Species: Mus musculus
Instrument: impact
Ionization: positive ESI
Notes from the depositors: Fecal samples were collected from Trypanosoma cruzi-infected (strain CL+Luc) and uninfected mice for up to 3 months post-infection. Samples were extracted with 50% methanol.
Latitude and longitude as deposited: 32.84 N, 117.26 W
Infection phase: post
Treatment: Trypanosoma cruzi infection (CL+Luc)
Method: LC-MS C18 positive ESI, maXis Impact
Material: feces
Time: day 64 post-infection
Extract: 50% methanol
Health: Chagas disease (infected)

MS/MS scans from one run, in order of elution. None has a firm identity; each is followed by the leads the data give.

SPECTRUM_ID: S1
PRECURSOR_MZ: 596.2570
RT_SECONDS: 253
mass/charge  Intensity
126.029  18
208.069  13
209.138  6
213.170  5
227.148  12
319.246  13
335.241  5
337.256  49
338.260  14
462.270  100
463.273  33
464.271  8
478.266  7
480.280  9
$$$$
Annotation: Tentatively 3-Sulfocholyltaurine, CC(CCC(=O)NCCS(=O)(=O)O)C1CCC2C3C(O)CC4CC(OS(=O)(=O)O)CCC4(C)C3CC(O)C12C or a related isomer (C26H45NO10S2, [M+H]+). Class: Steroids and steroid derivatives.
Candidates for C26H45NO10S2 [M+H]+, with the chance of each: 0.40 3-Sulfocholyltaurine, CC(CCC(=O)NCCS(=O)(=O)O)C1CCC2C3C(O)CC4CC(OS(=O)(=O)O)CCC4(C)C3CC(O)C12C; 0.13 CC(CCC(=O)NCCS(=O)(=O)O)C1CCC2C3C(OS(=O)(=O)O)CC4CC(O)CCC4(C)C3CC(O)C12C; 0.06 CC(CCC(=O)NCCS(=O)(=O)O)C1CCC2C3C(OS(=O)(=O)O)C(O)C4CC(O)CCC4(C)C3CCC12C; 0.41 none of these
Annotated peaks: m/z 213.170 C13H25S+; m/z 227.148 C13H23OS+

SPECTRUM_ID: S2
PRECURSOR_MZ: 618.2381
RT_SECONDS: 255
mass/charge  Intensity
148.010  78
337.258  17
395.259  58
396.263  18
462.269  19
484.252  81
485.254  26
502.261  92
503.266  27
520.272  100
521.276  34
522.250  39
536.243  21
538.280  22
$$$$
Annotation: Tentatively 3-Sulfocholyltaurine, CC(CCC(=O)NCCS(=O)(=O)O)C1CCC2C3C(O)CC4CC(OS(=O)(=O)O)CCC4(C)C3CC(O)C12C or a related isomer (C26H45NO10S2, [M+Na]+). Class: Steroids and steroid derivatives.
Candidates for C26H45NO10S2 [M+Na]+, with the chance of each: 0.13 3-Sulfocholyltaurine, CC(CCC(=O)NCCS(=O)(=O)O)C1CCC2C3C(O)CC4CC(OS(=O)(=O)O)CCC4(C)C3CC(O)C12C; 0.09 CC(CCC(=O)NCCS(=O)(=O)O)C1CCC2C3C(OS(=O)(=O)O)CC4CC(O)CCC4(C)C3CC(O)C12C; 0.07 CC(CCC(=O)NCCS(=O)(=O)O)C1CCC2C3C(OS(=O)(=O)O)C(O)C4CC(O)CCC4(C)C3CCC12C; 0.71 none of these
Annotated peaks: m/z 520.272 C26H43NNaO6S+ (loss of H2O4S); m/z 522.250 C25H41NNaO7S+ (loss of CH4O3S); m/z 536.243 C24H42NO8S2+ (loss of C2H3NaO2); m/z 538.280 C26H45NNaO7S+ (loss of SO3)

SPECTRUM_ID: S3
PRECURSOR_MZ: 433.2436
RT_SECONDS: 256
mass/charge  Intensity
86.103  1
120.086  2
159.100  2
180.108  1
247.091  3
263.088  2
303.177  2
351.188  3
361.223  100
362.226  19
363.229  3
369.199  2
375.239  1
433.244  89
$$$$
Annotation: Ion C19H38NaO9+, likely [M+Na]+ of C19H38O9; structure open. Class: Carboxylic acids and derivatives.
Candidates for C19H38O9 [M+Na]+, with the chance of each: 0.23 CCCCOCCOCCOCCOCCOCCOCCOCCC(=O)O; 0.77 none of these

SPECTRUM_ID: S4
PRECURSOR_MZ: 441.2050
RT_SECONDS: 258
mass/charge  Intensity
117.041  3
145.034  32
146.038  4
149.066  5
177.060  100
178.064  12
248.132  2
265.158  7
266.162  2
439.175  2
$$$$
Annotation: Ion formula C24H29N2O6+; adduct and structure open. This scan alone may not settle the call. Much of the strong signal is not assigned to this ion.

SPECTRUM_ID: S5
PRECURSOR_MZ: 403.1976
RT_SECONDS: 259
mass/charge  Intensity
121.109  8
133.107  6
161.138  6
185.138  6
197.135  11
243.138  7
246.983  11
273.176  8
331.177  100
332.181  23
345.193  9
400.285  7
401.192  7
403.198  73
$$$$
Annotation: Ion C17H32NaO9+, likely [M+Na]+ of C17H32O9; structure open. This scan alone may not settle the call.
Candidates for C17H32O9 [M+Na]+, with the chance of each: 0.15 C=CCOCCOCCOCCOCCOCCOCCOCC(=O)O; 0.09 C=COCCOCCOCCOCCOCCOCCOCCC(=O)O; 0.03 C=CC(=O)OCCOCCOCCOCCOCCOCCOCCO; 0.73 none of these
Annotated peaks: m/z 197.135 C15H17+

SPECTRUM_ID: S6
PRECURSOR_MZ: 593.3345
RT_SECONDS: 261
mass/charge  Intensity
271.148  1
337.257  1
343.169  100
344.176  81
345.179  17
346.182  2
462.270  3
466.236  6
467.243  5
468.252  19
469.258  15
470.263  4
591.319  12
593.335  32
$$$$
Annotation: Ion C33H45N4O6+, likely [M+H]+ of C33H44N4O6; structure open. Class: Tetrapyrroles and derivatives.
Candidates for C33H44N4O6 [M+H]+, with the chance of each: 0.12 CCC1=C(C)C(=O)NC1CC1=NC(=Cc2[nH]c(CC3NC(=O)C(CC)C3C)c(C)c2CCC(=O)O)C(CCC(=O)O)=C1C (in silico); 0.04 CCC=C(C)C(Cc1[nH]c(C=C2N=C(CC3NC(=O)C(C)=C3CC)C(C)=C2CCC(=O)O)c(CCC(=O)O)c1C)NC=O; 0.84 none of these
Annotated peaks: m/z 467.243 C28H35O6+; m/z 468.252 C26H34N3O5+; m/z 469.258 C28H37O6+; m/z 593.335 precursor

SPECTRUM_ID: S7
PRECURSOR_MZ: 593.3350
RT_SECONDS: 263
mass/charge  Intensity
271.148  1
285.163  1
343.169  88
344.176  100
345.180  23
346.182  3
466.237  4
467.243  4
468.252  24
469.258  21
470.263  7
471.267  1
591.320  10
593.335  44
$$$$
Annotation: Ion C33H45N4O6+, likely [M+H]+ of C33H44N4O6; structure open.
Candidates for C33H44N4O6 [M+H]+, with the chance of each: 0.12 CCC1=C(C)C(=O)NC1CC1=NC(=Cc2[nH]c(CC3NC(=O)C(CC)C3C)c(C)c2CCC(=O)O)C(CCC(=O)O)=C1C (in silico); 0.04 CCC=C(C)C(Cc1[nH]c(C=C2N=C(CC3NC(=O)C(C)=C3CC)C(C)=C2CCC(=O)O)c(CCC(=O)O)c1C)NC=O; 0.84 none of these
Annotated peaks: m/z 344.176 C22H22N3O+; m/z 469.258 C28H37O6+; m/z 593.335 precursor

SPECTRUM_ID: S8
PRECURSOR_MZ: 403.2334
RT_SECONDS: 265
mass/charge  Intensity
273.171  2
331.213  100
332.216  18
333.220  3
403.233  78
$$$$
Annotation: Ion C18H36NaO8+, likely [M+Na]+ of C18H36O8; structure open.
Candidates for C18H36O8 [M+Na]+, with the chance of each: 0.30 CC(O)COC(C)COC(C)COC(C)COC(C)COCCC(=O)O; 0.12 CCC(C)COCCOCCOCCOCCOCCOCCC(=O)O; 0.03 CC(O)COC(C)COC(C)COC(C)COC(C)COC(C)C(=O)O (in silico); 0.55 none of these

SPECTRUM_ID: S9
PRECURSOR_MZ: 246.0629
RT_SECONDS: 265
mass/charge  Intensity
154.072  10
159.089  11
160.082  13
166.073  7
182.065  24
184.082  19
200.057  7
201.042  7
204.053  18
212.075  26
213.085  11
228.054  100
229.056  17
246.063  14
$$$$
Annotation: Neutral losses: H2O to 228.054, C2H2O to 204.053. Formula candidates: C9H12NO7+ (46% of fragment height). Top candidate: [M+H]+ of C9H11NO7. Under C9H12NO7+: main product ions: 228.054 C9H10NO6+, 204.053 C7H10NO6+, 201.042 C8H9O6+, 200.057 C8H10NO5+.

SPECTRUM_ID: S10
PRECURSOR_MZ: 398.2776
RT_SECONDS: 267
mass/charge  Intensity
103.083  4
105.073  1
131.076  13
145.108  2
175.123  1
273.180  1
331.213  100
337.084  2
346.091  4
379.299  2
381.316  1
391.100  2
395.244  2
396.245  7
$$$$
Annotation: Ion C18H40NO8+, likely [M+NH4]+ of C18H36O8; structure open. Another ion of the same compound would help confirm this.
Annotated peaks: m/z 331.213 C17H31O6+ (loss of CH9NO2)

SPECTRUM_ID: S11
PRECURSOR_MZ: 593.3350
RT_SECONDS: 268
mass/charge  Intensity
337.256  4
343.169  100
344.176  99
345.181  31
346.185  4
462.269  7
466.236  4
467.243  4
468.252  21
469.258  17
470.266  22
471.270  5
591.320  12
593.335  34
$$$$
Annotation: Ion C33H45N4O6+, likely [M+H]+ of C33H44N4O6; structure open. Class: Tetrapyrroles and derivatives.
Candidates for C33H44N4O6 [M+H]+, with the chance of each: 0.12 CCC1=C(C)C(=O)NC1CC1=NC(=Cc2[nH]c(CC3NC(=O)C(CC)C3C)c(C)c2CCC(=O)O)C(CCC(=O)O)=C1C (in silico); 0.04 CCC=C(C)C(Cc1[nH]c(C=C2N=C(CC3NC(=O)C(C)=C3CC)C(C)=C2CCC(=O)O)c(CCC(=O)O)c1C)NC=O; 0.84 none of these
Annotated peaks: m/z 467.243 C28H35O6+; m/z 468.252 C26H34N3O5+; m/z 469.258 C28H37O6+; m/z 470.266 C26H36N3O5+; m/z 593.335 precursor

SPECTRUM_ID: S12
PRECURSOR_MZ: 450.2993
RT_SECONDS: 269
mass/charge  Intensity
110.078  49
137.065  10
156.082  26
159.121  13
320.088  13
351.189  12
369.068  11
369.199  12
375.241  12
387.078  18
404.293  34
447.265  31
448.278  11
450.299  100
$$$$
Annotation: Ion formula probably C24H40N3O5+. This scan alone may not settle the call.

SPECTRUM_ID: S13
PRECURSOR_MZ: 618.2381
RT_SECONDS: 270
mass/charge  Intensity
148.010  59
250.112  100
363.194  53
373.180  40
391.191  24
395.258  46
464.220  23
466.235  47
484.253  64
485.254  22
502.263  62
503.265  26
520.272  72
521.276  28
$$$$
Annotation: Ion formula probably C26H45NNaO10S2+. This scan alone may not settle the call.
Annotated peaks: m/z 250.112 C10H20NO4S+; m/z 464.220 C21H38NO6S2+; m/z 466.235 C21H40NO6S2+; m/z 520.272 C26H43NNaO6S+ (loss of H2O4S)

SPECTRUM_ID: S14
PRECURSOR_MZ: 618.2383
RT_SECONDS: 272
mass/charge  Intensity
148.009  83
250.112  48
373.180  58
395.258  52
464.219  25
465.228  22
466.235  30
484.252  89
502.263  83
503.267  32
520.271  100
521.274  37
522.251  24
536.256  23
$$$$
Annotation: Ion formula probably C26H45NNaO10S2+.
Candidates for C26H45NO10S2 [M+Na]+, with the chance of each: 0.20 3-Sulfocholyltaurine, CC(CCC(=O)NCCS(=O)(=O)O)C1CCC2C3C(O)CC4CC(OS(=O)(=O)O)CCC4(C)C3CC(O)C12C; 0.80 none of these
Annotated peaks: m/z 250.112 C10H20NO4S+; m/z 464.219 C21H38NO6S2+; m/z 465.228 C23H38NaO6S+; m/z 466.235 C21H40NO6S2+; m/z 522.251 C25H41NNaO7S+ (loss of CH4O3S)

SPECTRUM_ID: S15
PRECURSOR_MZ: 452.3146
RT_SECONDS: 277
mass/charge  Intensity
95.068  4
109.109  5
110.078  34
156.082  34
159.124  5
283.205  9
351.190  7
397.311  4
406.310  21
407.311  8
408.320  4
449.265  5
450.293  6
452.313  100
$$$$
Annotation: Ion formula C24H42N3O5+; adduct and structure open. This scan alone may not settle the call.
